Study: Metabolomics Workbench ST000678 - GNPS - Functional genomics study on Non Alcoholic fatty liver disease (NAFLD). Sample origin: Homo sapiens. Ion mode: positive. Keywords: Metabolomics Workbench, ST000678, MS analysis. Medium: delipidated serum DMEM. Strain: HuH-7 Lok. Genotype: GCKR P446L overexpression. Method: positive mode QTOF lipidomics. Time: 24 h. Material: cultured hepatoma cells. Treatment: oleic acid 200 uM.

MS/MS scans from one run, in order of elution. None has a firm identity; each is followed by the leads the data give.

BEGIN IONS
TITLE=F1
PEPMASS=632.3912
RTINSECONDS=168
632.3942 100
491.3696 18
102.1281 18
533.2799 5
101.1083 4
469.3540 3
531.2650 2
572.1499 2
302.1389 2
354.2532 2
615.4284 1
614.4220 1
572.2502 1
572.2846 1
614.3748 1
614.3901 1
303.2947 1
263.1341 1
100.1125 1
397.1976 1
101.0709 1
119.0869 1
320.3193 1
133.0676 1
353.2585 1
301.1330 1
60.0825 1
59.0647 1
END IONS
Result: Precursor loses C2H8NO4P to 491.3696. Low-mass fragments fit 102.1281 C6H16N+, 100.1125 C6H14N+. No confident formula. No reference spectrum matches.

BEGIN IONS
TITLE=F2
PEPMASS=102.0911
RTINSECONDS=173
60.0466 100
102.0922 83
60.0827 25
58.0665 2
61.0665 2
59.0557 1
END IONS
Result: Tentative composition C5H12NO+.

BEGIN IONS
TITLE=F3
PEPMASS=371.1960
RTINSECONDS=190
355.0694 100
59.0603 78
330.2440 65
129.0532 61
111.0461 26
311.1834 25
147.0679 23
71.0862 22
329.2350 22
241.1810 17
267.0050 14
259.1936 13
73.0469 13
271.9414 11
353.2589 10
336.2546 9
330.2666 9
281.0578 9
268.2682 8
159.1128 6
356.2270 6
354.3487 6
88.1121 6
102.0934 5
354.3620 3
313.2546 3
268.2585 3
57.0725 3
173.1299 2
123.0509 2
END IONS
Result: Low-mass fragments fit 88.1121 C5H14N+, 71.0862 C5H11+, 59.0603 C2H7N2+. No confident formula. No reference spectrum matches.

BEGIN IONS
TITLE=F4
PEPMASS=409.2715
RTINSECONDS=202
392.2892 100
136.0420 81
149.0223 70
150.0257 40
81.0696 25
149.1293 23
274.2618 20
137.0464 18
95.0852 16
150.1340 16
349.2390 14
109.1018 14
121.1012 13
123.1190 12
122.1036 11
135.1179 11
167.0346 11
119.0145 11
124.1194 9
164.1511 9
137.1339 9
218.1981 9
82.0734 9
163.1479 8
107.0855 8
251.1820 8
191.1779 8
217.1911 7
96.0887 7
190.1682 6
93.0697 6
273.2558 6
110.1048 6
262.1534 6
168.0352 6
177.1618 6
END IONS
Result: Tentative composition C22H42KO4+. This ion alone may not settle the call.

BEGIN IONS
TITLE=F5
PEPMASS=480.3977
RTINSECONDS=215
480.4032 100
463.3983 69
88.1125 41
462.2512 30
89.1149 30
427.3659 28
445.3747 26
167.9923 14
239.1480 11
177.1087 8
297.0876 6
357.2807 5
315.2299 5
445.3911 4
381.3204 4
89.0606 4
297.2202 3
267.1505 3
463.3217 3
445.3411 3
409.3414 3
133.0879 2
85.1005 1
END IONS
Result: Low-mass fragments fit 89.0606 C4H9O2+, 88.1125 C5H14N+. No confident formula. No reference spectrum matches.

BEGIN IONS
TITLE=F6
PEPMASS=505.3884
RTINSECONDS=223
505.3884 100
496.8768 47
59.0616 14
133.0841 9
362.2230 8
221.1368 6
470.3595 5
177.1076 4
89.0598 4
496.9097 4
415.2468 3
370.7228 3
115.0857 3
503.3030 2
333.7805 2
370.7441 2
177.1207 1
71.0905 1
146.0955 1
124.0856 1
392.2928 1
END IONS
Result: Low-mass fragments fit 115.0857 C5H11N2O+, 89.0598 C4H9O2+. No confident formula. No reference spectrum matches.

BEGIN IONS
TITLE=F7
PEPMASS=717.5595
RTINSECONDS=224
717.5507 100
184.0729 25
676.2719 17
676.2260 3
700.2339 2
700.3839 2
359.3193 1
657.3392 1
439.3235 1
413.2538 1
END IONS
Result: Tentative composition C39H78N2O7P+. A better scan would help confirm this.
Peak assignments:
- 717.5507 = C39H78N2O7P+ (precursor)
- 184.0729 = C5H15NO4P+

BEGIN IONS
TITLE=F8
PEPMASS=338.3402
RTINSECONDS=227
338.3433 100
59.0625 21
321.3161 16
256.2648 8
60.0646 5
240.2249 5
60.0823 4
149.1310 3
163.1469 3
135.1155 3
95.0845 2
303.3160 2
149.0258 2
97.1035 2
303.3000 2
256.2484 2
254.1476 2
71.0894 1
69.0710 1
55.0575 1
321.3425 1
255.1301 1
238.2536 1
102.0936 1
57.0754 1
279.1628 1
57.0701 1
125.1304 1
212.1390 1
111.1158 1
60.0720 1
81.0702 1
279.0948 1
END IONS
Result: Tentative composition C22H44NO+. A better scan would help confirm this.
